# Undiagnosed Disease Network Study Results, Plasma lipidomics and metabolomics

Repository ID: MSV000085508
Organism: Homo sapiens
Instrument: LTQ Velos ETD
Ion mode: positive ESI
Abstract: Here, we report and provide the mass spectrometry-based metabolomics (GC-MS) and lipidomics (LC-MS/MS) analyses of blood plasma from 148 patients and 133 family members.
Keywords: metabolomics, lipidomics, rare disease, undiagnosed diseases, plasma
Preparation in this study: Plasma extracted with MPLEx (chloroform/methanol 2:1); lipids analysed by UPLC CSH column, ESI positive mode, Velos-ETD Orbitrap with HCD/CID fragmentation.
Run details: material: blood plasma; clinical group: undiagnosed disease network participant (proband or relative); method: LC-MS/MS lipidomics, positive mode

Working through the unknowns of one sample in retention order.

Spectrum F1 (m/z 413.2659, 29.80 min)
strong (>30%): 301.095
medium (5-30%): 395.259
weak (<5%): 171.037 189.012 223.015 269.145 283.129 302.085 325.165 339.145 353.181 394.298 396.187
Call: The ion is C24H38NaO4+. Another ion of the same compound would help confirm this. Much of the strong signal is not assigned to this ion.

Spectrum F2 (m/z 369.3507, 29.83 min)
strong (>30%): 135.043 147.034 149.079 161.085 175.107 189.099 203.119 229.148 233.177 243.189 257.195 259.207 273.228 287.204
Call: The ion is C27H45+. This scan alone may not settle the call. Much of the strong signal is not assigned to this ion.

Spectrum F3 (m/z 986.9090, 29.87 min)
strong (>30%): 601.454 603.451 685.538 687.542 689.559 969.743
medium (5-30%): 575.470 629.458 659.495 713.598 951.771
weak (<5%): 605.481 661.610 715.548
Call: Tentative composition C63H120NO6+. Much of the strong signal is not assigned to this ion.

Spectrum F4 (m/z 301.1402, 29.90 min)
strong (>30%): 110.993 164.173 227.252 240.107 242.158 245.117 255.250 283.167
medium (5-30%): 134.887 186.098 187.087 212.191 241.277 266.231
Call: Tentative composition C16H22NaO4+. This scan alone may not settle the call. Much of the strong signal is not assigned to this ion.

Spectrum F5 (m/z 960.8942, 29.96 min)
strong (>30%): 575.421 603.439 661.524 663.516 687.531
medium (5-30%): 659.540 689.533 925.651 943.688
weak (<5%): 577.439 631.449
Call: Tentative composition C61H118NO6+. This scan alone may not settle the call. Much of the strong signal is not assigned to this ion.

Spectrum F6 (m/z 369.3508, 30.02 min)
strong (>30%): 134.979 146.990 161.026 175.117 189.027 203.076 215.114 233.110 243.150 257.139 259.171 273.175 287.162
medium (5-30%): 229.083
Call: The ion is C27H45+. This scan alone may not settle the call. Much of the strong signal is not assigned to this ion.

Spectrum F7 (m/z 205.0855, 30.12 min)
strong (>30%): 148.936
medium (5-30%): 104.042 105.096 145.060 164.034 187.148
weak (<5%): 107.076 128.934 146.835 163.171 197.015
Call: Tentative composition C12H13O3+. This scan alone may not settle the call. Much of the strong signal is not assigned to this ion.

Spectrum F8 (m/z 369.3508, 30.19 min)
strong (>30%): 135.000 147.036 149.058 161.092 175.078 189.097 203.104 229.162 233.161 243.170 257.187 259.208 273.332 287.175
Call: The ion is C27H45+. This scan alone may not settle the call. Much of the strong signal is not assigned to this ion.
